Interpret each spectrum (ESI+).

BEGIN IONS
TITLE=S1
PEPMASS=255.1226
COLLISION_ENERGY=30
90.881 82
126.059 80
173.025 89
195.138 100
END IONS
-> Best ion formula, uncertain: C13H19O5+. A better scan would help confirm this. Some main peaks are unassigned, so the spectrum may be mixed. The spectrum may be mixed. RT 475 s.

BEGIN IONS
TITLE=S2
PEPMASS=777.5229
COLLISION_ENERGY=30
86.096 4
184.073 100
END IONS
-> Composition C42H76NNaO8P+; not identified further. The selected precursor is its M+1 isotope peak. (p = 0.91). RT 475 s.

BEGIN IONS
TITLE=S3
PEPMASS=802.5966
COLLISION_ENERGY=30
86.096 3
184.073 100 C5H15NO4P+
END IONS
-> Tentatively the lipid PC 36:2;O (C44H84NO9P, [M+H]+). A better scan would help confirm this. (p = 0.65) The spectrum may be mixed. RT 479 s.

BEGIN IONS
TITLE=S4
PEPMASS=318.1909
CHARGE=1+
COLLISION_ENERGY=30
55.054 47 C4H7+
97.065 71 C6H9O+
99.044 100 C5H7O2+
240.831 50
END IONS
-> Composition C15H28NO6+; not identified further. A better scan would help confirm this. (p = 0.93). RT 474 s.

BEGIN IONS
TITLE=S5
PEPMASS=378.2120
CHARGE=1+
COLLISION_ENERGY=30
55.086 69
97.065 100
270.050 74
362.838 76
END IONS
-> Best ion formula, uncertain: C17H32NO8+. A better scan would help confirm this. Some main peaks are unassigned, so the spectrum may be mixed. RT 474 s.

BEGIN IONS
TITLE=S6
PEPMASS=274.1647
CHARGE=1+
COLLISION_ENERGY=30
221.116 100 C13H17O3+ loss of 2 H2O + NH3
229.248 75
239.127 77 C13H19O4+ loss of H2O + NH3
END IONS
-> Best ion formula, uncertain: C13H24NO5+. (p = 0.88). RT 476 s.

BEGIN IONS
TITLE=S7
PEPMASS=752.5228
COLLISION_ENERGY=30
107.095 6
184.073 100 C5H15NO4P+
209.786 7
623.507 11
END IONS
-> Probably PC 34:5, C42H74NO8P, as [M+H]+. (p = 0.82). RT 474 s.

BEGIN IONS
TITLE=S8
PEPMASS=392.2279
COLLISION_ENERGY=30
57.070 14 C4H9+
71.085 13 C5H11+
80.947 11
92.955 12
149.023 100 C8H5O3+
150.027 49
167.033 17 C8H7O4+
237.785 13
END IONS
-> Best ion formula, uncertain: C18H34NO8+. This spectrum alone may not be enough to confirm it. (p = 0.73) The spectrum may be mixed. RT 477 s.

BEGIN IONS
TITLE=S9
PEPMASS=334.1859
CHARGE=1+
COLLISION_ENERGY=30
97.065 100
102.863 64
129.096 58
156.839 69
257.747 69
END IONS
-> Composition C15H28NO7+; not identified further. A better scan would help confirm this. Some main peaks are unassigned, so the spectrum may be mixed. RT 477 s.

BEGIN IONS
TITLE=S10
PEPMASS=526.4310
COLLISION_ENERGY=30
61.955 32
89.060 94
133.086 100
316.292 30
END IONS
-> Likely formula C27H56O8 ([M+NH4]+, ion C27H60NO8+). (p = 0.72). RT 476 s.
Chance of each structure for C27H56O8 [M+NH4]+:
  CCCCCCCCCCCCCOCCOCCOCCOCCOCCOCCOCCO (13%)
  other (87%)

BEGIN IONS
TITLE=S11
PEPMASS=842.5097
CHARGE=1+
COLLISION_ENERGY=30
162.955 100 C2H5KO4P+
184.073 76
692.584 21
783.434 66 C43H69KO8P+ loss of C3H9N
END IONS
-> Probably PC 38:7, C46H78NO8P, as [M+K]+. Another ion of the same compound would help confirm this. (p = 0.86). RT 474 s.

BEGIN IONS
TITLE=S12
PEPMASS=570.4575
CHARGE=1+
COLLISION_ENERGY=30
65.911 41
89.059 79 C4H9O2+
133.085 100 C6H13O3+
294.759 52
END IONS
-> Best ion formula, uncertain: C29H64NO9+. (p = 0.56). RT 478 s.

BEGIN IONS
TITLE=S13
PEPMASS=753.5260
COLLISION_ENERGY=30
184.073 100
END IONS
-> Probably PC 34:5, C42H74NO8P, as [M+H]+. The selected precursor is its M+1 isotope peak. (p = 0.77). RT 477 s.

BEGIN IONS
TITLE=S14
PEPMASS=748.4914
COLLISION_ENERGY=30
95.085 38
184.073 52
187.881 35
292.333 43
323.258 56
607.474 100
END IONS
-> Composition C42H71NO8P+; not identified further. RT 475 s.

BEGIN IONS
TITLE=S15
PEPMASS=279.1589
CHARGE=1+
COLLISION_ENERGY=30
52.055 11
65.958 13
149.023 100 C8H5O3+
152.909 11
END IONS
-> Likely formula C16H22O4 ([M+H]+, ion C16H23O4+). (p = 0.83). RT 474 s.
Chance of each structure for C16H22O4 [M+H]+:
  Dibutyl phthalate, CCCCOC(=O)c1ccccc1C(=O)OCCCC (34%)
  Diisobutyl phthalate, CC(C)COC(=O)c1ccccc1C(=O)OCC(C)C (4%)
  Octyl hydrogen phthalate, CCCCCCCCOC(=O)c1ccccc1C(=O)O (4%)
  other (58%)

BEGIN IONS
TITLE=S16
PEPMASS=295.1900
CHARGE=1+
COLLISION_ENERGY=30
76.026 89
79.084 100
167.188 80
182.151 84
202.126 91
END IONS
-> Composition C17H27O4+; not identified further. A better scan would help confirm this. Some main peaks are unassigned, so the spectrum may be mixed. RT 474 s.

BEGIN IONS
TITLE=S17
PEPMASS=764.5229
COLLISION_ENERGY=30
81.070 24 C6H9+
95.085 15 C7H11+
107.085 13 C8H11+
117.069 12 C9H9+
131.086 19 C10H11+
170.058 41 C4H13NO4P+
184.074 45 C5H15NO4P+
186.144 10
201.165 15
311.257 75 C19H35O3+
595.471 100 C39H63O4+
596.468 17
END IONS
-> Likely formula C43H74NO8P ([M+H]+, ion C43H75NO8P+). (p = 0.96). RT 476 s.
Chance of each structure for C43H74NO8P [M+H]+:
  CCC=CCC=CCC=CCC=CCC=CCCCC(=O)OC(COC(=O)CCCCCCCC=CCCCCCC)COP(=O)(O)OCCN(C)C (9%)
  CCC=CCC=CCC=CCC=CCC=CCCCC(=O)OCC(COP(=O)(O)OCCN(C)C)OC(=O)CCCCCCCC=CCCCCCC (7%)
  other (84%)

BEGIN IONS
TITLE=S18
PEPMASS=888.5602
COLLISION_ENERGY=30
102.890 24
184.073 100 C5H15NO4P+
611.502 51 C40H67O4+
727.638 23
END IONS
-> Best ion formula, uncertain: C46H83NO13P+. A better scan would help confirm this. (p = 0.72). RT 478 s.

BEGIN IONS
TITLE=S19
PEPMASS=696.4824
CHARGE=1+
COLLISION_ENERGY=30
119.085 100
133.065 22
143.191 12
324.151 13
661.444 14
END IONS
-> Mass differences fit H2O + NH3 to 661.444. Low-mass fragments fit 119.085 C9H11+. Candidate ion formulas, none certain: C42H66NO7+ 0.37; C35H71NO10P+ 0.19. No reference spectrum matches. RT 479 s.

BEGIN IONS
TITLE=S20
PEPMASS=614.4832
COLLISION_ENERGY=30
89.060 75 C4H9O2+
133.086 100 C6H13O3+
243.069 35
356.686 34
453.147 37
END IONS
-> [M+NH4]+ of C31H64O10; a weak lead is CCCCCCCCCCCCCOCCOCCOCCOCCOCCOCCOCCOCCOCCO or something close to it. (p = 0.51). RT 476 s.
Chance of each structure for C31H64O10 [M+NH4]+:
  CCCCCCCCCCCCCOCCOCCOCCOCCOCCOCCOCCOCCOCCO (28%)
  other (72%)

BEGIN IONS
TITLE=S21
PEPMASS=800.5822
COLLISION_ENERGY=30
146.981 25
161.049 13
184.073 100 C5H15NO4P+
617.456 37
622.946 18
END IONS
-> Best ion formula, uncertain: C44H83NO9P+. Class: Glycerophospholipids. A better scan would help confirm this. (p = 0.88). RT 478 s.

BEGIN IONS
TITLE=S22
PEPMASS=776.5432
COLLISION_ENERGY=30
105.884 40
146.982 99
184.073 100 C5H15NO4P+
593.456 49 C39H61O4+
END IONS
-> Best ion formula, uncertain: C41H79NO10P+. (p = 0.54) The spectrum may be mixed. RT 476 s.

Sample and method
Species: Caenorhabditis elegans
Mass spectrometer: Thermo Orbitrap ID-X Tribrid
Sample: genotype: wild type; method: positive mode lipidomics, C18; material: whole worms (day 1 adults); time: day 1 adult; medium: NGM plates with OP50, 51 mM NaCl; sample source: C.Elegans tissue
Study: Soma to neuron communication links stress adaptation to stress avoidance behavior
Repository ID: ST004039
